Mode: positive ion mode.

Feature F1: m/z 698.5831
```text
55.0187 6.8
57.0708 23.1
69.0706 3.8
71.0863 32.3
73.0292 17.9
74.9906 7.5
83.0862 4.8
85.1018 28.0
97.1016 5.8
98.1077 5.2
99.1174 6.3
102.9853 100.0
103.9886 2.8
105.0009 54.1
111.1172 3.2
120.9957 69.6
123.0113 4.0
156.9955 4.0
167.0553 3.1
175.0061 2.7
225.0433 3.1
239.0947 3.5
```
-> Fragments with one fitting formula: 99.1174 C7H15+, 97.1016 C7H13+, 85.1018 C6H13+, 73.0292 C3H5O2+, 71.0863 C5H11+, 57.0708 C4H9+, 55.0187 C3H3O+. RT 9.9 min.

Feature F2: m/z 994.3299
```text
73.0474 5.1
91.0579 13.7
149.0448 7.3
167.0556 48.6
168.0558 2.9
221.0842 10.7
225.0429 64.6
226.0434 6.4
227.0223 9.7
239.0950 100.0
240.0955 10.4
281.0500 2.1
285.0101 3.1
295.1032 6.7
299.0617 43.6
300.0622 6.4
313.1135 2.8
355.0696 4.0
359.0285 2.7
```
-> Likely siloxane background ion. (p = 0.95). RT 9.8 min.

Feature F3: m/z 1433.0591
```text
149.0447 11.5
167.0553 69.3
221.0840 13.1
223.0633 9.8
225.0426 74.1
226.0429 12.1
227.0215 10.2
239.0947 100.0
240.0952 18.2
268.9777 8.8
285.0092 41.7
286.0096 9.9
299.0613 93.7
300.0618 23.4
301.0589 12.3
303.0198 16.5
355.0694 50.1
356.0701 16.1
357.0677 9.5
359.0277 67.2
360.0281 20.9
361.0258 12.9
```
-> Likely siloxane background ion. (p = 0.95). RT 15.2 min.

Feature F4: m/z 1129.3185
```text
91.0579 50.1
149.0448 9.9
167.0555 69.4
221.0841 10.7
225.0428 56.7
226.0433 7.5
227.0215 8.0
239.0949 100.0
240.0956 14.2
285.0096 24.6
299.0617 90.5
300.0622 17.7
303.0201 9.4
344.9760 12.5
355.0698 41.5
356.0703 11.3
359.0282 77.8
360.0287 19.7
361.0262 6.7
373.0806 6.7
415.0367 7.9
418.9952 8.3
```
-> Likely siloxane background ion. (p = 0.95). RT 10.0 min.

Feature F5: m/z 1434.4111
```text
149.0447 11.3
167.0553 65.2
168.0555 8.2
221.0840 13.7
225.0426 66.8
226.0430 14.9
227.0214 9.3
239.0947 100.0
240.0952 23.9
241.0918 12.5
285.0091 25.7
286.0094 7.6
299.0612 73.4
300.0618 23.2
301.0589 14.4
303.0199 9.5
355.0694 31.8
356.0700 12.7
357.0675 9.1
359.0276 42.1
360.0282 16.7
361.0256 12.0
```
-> Likely siloxane background ion. (p = 0.95). RT 15.2 min.

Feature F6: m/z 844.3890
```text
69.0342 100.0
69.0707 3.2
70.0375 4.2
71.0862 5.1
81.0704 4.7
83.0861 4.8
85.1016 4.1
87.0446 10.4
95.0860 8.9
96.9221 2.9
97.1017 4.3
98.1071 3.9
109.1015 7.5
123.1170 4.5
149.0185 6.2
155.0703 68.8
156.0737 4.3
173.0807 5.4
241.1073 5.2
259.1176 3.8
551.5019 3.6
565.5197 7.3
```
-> Fragments with one fitting formula: 109.1015 C8H13+, 95.0860 C7H11+, 87.0446 C4H7O2+, 71.0862 C5H11+, 69.0342 C4H5O+. RT 11.7 min.

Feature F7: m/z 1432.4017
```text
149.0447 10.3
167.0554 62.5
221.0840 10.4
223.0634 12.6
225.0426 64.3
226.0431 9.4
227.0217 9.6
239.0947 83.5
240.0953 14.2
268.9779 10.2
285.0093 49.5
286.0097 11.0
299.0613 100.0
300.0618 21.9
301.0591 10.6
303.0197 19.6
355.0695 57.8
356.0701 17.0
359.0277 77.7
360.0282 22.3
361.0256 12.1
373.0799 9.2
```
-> Likely siloxane background ion. (p = 0.95). RT 15.2 min.

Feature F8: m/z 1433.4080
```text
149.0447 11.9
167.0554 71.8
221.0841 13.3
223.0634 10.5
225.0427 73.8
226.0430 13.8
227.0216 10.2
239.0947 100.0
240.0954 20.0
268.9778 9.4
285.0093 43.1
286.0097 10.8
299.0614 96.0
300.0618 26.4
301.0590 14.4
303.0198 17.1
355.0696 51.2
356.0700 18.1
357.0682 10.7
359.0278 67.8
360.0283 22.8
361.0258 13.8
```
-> Likely siloxane background ion. (p = 0.95). RT 15.2 min.

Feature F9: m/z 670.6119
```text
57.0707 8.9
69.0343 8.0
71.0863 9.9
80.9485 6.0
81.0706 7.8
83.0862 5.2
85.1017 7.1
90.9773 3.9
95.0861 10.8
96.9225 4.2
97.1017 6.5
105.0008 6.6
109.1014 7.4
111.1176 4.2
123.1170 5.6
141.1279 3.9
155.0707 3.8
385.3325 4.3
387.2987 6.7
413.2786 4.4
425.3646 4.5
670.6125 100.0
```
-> Tentative formulas, best first: C44H80NO3+ (68% of fragment height). Assuming C44H80NO3+: fragments: 155.0707 C8H11O3+, 141.1279 C9H17O+, 111.1176 C8H15+, 109.1014 C8H13+, 97.1017 C7H13+, 95.0861 C7H11+, 85.1017 C6H13+, 83.0862 C6H11+, 81.0706 C6H9+, 71.0863 C5H11+, 69.0343 C4H5O+, 57.0707 C4H9+. RT 9.3 min.

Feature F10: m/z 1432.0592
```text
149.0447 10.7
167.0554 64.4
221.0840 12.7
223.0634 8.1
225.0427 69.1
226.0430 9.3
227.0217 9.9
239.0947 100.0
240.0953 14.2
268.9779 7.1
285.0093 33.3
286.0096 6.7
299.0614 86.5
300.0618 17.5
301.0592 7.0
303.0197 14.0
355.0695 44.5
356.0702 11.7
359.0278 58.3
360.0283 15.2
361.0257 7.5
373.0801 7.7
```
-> Likely siloxane background ion. (p = 0.95). RT 15.2 min.

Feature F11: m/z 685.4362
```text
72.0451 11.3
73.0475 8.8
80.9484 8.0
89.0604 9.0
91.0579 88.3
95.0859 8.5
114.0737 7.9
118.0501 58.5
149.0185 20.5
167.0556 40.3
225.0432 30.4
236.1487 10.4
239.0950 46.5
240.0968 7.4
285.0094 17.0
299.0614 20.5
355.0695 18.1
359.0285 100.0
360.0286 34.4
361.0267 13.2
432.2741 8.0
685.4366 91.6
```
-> Likely siloxane background ion. (p = 0.95). RT 14.8 min.

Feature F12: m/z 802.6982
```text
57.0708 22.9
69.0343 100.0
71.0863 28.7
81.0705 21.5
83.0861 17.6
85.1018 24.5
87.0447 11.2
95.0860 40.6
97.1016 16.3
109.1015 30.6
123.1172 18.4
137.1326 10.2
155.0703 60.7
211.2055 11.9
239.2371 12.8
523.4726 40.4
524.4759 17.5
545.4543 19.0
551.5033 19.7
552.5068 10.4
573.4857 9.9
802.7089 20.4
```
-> Fragments with one fitting formula: 137.1326 C10H17+, 109.1015 C8H13+, 97.1016 C7H13+, 95.0860 C7H11+, 87.0447 C4H7O2+, 85.1018 C6H13+, 83.0861 C6H11+, 81.0705 C6H9+, 71.0863 C5H11+, 69.0343 C4H5O+, 57.0708 C4H9+. RT 11.2 min.

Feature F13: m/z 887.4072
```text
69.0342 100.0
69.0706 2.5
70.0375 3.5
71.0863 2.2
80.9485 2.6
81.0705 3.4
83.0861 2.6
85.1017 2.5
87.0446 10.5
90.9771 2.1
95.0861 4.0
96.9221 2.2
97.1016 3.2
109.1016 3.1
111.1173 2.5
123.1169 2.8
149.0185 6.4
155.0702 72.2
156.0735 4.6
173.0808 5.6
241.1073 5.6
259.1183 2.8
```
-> Fragments with one fitting formula: 87.0446 C4H7O2+, 69.0342 C4H5O+. RT 12.2 min.

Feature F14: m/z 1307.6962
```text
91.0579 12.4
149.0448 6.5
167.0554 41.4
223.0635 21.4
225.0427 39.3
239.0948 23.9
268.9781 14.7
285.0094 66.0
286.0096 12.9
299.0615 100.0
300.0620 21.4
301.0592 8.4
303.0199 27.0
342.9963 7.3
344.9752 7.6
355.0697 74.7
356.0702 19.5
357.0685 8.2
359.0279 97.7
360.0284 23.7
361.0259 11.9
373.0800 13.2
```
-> Likely siloxane background ion. (p = 0.95). RT 14.5 min.

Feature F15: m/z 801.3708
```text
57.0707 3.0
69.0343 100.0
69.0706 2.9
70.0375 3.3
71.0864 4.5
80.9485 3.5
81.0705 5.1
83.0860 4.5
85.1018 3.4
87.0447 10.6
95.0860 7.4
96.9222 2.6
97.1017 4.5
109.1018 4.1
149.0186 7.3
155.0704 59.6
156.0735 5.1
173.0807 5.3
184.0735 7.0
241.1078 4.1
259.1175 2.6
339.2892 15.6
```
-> Fragments with one fitting formula: 95.0860 C7H11+, 87.0447 C4H7O2+, 81.0705 C6H9+, 69.0343 C4H5O+. RT 12.1 min.

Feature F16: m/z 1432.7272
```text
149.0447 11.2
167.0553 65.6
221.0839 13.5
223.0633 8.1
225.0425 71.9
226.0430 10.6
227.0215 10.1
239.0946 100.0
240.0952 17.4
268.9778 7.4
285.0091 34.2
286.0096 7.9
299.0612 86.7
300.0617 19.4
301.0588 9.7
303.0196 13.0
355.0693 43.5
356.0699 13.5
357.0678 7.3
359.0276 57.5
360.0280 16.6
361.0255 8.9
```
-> Likely siloxane background ion. (p = 0.95). RT 15.2 min.

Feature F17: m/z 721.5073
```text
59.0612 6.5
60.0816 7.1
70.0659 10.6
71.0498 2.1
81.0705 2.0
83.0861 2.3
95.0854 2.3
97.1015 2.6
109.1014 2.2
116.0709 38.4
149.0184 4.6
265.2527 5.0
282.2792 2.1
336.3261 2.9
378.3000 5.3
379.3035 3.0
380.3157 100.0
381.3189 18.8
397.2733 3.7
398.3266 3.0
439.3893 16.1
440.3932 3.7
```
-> Fragments with one fitting formula: 116.0709 C5H10NO2+, 70.0659 C4H8N+, 60.0816 C3H10N+, 59.0612 C2H7N2+. RT 14.9 min.

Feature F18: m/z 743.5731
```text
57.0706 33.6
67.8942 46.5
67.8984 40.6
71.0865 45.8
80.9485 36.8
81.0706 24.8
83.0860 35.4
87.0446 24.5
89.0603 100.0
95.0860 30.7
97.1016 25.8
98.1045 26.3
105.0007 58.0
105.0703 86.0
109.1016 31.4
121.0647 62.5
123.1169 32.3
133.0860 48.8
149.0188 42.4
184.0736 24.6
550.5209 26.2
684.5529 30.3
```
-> Fragments with one fitting formula: 109.1016 C8H13+, 105.0703 C8H9+, 97.1016 C7H13+, 95.0860 C7H11+, 89.0603 C4H9O2+, 87.0446 C4H7O2+, 83.0860 C6H11+, 81.0706 C6H9+, 71.0865 C5H11+, 57.0706 C4H9+. RT 10.8 min.

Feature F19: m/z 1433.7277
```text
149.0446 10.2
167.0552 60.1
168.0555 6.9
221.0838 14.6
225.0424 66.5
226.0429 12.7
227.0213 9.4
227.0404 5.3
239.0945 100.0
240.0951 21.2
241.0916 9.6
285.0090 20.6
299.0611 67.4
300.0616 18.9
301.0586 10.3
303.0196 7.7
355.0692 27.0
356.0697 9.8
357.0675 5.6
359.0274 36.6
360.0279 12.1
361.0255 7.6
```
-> Likely siloxane background ion. (p = 0.95). RT 15.3 min.

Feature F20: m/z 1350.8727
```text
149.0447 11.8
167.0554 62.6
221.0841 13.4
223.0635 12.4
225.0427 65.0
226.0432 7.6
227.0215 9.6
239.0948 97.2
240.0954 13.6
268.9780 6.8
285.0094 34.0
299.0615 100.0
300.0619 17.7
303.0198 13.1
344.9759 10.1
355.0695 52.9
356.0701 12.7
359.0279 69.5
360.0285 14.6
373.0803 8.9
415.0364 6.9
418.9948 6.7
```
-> Likely siloxane background ion. (p = 0.95). RT 14.9 min.

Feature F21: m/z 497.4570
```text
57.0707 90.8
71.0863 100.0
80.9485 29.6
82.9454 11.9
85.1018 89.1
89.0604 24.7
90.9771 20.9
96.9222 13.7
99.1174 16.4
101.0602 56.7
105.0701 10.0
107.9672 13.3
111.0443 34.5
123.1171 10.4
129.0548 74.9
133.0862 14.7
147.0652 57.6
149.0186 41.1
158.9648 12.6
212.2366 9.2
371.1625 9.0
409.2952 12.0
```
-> Fragments with one fitting formula: 133.0862 C6H13O3+, 129.0548 C6H9O3+, 111.0443 C6H7O2+, 105.0701 C8H9+, 101.0602 C5H9O2+, 99.1174 C7H15+, 89.0604 C4H9O2+, 85.1018 C6H13+, 71.0863 C5H11+, 57.0707 C4H9+. RT 10.5 min.

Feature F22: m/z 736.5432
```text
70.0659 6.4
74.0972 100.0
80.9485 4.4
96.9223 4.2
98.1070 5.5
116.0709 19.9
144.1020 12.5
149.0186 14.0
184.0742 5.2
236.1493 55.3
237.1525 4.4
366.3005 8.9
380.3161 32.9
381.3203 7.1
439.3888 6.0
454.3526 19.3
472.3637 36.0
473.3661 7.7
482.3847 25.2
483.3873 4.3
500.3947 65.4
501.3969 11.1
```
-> Fragments with one fitting formula: 116.0709 C5H10NO2+, 74.0972 C4H12N+, 70.0659 C4H8N+. RT 14.8 min.

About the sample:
Sample origin: Mus musculus
MS platform: Q Exactive Plus
Sample: treatment: imidacloprid; strain: Neuro-2a; material: cells
Dataset: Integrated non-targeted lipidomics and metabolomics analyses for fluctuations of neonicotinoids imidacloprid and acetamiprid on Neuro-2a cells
